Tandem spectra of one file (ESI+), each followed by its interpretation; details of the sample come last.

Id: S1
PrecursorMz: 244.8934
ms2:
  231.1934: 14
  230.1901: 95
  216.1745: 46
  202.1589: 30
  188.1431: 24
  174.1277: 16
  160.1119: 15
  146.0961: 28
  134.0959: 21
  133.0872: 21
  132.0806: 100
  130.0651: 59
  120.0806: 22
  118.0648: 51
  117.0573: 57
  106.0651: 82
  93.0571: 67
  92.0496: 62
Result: Formula: undetermined. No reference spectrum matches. Retention time: 7.3 min.

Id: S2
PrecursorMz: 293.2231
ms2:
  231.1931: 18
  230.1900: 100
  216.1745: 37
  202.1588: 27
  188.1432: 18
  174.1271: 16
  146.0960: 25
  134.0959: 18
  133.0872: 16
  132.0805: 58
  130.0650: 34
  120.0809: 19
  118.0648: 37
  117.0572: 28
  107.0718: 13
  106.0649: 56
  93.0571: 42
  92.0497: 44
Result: Small ions: 118.0648 C8H8N+, 106.0649 C7H8N+, 92.0497 C6H6N+. Formula candidates: C17H29N2O2+, score 0.27. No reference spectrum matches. Retention time: 7.1 min.

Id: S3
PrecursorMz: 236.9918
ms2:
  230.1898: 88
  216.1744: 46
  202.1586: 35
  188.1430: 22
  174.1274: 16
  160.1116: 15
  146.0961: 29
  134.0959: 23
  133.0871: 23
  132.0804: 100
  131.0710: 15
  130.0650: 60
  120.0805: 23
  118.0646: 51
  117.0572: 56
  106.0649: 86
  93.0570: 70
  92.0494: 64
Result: Formula: undetermined. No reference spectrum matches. Retention time: 7.3 min.

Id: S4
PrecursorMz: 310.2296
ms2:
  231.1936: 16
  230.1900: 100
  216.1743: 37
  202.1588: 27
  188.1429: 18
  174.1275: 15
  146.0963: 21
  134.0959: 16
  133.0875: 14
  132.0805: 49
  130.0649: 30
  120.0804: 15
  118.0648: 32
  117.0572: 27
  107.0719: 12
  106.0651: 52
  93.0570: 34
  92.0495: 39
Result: Small ions: 130.0649 C9H8N+, 118.0648 C8H8N+, 106.0651 C7H8N+, 92.0495 C6H6N+. Commonly read as 130.0649 (indole methylene), though other structures fit. Formula: undetermined. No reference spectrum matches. Retention time: 7.1 min.

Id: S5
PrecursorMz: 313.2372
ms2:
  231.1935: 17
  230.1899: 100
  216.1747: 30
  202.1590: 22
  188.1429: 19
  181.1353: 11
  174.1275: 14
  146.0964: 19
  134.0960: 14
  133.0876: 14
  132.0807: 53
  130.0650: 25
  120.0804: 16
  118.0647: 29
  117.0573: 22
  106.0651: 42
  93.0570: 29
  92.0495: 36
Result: Small ions: 130.0650 C9H8N+, 118.0647 C8H8N+, 106.0651 C7H8N+, 92.0495 C6H6N+. Commonly read as 130.0650 (indole methylene), though other structures fit. Formula candidates: C19H29N4+, score 0.10. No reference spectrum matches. Retention time: 7.3 min.

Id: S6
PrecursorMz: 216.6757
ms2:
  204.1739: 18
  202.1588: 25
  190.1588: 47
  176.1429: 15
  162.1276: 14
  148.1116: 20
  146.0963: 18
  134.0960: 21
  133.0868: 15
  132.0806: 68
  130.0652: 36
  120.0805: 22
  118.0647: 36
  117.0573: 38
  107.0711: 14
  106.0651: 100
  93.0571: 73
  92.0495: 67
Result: Formula: undetermined. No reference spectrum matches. Retention time: 7.0 min.

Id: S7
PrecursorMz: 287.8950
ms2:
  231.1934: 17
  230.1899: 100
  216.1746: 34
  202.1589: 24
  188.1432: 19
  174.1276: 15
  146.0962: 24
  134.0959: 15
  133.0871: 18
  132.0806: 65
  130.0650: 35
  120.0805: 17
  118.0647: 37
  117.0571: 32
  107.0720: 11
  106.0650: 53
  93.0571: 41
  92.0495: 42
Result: Formula: undetermined. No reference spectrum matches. Retention time: 7.3 min.

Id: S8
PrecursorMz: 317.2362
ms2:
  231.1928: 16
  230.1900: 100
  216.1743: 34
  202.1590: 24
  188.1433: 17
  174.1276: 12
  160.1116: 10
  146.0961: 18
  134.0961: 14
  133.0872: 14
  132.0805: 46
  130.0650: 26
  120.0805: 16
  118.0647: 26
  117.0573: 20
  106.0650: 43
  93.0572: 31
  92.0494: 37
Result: Small ions: 106.0650 C7H8N+, 92.0494 C6H6N+. Formula: undetermined. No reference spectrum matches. Retention time: 7.1 min.

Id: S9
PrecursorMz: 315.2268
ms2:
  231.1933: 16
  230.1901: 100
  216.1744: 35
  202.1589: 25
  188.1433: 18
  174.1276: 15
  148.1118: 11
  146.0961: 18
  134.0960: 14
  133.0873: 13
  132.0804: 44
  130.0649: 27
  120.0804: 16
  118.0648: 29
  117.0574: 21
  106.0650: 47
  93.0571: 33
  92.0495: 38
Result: Small ions: 106.0650 C7H8N+, 92.0495 C6H6N+. Formula candidates: C16H31N2O4+, score 0.28. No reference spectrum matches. Retention time: 7.0 min.

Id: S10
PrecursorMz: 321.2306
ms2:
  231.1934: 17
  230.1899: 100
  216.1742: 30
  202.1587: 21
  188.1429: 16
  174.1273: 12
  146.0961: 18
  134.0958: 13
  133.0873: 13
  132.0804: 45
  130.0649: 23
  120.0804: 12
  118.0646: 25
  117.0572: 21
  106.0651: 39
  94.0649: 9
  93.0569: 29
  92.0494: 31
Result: Likely formula C22H28N2 ([M+H]+, ion C22H29N2+). Retention time: 7.3 min.
Peak assignments: 130.0649 C9H8N+ | 118.0646 C8H8N+ | 106.0651 C7H8N+ | 94.0649 C6H8N+ | 92.0494 C6H6N+

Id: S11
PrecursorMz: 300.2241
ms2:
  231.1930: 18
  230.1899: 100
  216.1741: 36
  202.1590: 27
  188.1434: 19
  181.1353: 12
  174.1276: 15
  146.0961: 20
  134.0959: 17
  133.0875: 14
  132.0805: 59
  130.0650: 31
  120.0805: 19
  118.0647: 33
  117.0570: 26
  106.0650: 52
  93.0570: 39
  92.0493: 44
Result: Small ions: 92.0493 C6H6N+. Formula: undetermined. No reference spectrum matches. Retention time: 7.1 min.

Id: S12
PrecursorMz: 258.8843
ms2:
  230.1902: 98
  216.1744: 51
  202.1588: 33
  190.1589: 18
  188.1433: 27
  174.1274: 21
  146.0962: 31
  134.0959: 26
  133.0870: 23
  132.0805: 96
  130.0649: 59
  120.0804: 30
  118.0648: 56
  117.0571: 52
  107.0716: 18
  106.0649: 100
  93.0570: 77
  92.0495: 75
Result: Formula: undetermined. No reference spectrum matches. Retention time: 7.1 min.

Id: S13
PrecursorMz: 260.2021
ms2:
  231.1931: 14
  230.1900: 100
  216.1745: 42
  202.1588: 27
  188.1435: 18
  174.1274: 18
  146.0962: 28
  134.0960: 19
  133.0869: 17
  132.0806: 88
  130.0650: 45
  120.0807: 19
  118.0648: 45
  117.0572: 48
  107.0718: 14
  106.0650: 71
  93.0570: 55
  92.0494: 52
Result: Likely formula C17H25NO ([M+H]+, ion C17H26NO+). Retention time: 7.3 min.
Peak assignments: 130.0650 C9H8N+ | 118.0648 C8H8N+ | 106.0650 C7H8N+ | 92.0494 C6H6N+

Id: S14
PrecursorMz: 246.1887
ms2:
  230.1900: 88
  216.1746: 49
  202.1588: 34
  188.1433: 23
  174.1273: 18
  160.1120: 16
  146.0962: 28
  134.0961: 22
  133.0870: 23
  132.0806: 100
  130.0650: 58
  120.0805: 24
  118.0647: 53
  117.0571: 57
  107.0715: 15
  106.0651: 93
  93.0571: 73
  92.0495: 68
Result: Formula: undetermined. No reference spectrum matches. Retention time: 7.1 min.

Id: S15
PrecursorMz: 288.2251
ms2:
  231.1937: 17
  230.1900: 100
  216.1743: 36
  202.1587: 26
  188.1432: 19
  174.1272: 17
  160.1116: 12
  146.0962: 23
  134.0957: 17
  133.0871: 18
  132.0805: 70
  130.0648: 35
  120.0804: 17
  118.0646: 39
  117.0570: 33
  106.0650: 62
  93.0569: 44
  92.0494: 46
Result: Formula: undetermined. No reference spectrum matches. Retention time: 7.2 min.

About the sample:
Species: Xestospongia (sponge)
Preparation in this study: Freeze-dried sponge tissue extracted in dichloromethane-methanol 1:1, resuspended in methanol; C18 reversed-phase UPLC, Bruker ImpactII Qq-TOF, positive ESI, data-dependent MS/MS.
Sample: method: C18 reversed phase, positive ESI, Bruker ImpactII Qq-TOF; extract: dichloromethane-methanol (1:1); setting: Solomon Islands; material: frozen sponge tissue
Dataset: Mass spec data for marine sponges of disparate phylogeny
